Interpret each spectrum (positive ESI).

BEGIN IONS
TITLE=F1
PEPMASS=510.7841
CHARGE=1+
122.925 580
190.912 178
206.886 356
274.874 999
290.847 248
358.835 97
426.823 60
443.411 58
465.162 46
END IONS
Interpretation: Likely inorganic or metal-containing ion. RT 1.2 min.

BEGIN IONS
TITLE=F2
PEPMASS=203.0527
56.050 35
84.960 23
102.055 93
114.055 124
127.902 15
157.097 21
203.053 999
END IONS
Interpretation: Ion formula probably C6H12NaO6+. This scan alone may not settle the call. RT 1.3 min.

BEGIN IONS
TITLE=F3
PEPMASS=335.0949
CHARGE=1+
53.954 19
81.034 26 C5H5O+
98.984 279
99.075 21
109.029 25 C6H5O2+
173.021 53
200.762 24
261.037 46
294.121 23
335.097 999 C11H20NaO10+ (precursor)
END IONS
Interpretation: Likely formula C11H20O10 ([M+Na]+, ion C11H20NaO10+). Another ion of the same compound would help confirm this. RT 1.4 min.

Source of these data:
Source: Camellia sinensis
Mass spectrometer: Thermo Q-Exactive Focus
Sample metadata: time: 1 years storage; treatment: Pu-erh tea; factory: Yunnan Menghai Tea Factory; material: dark tea leaves
Title: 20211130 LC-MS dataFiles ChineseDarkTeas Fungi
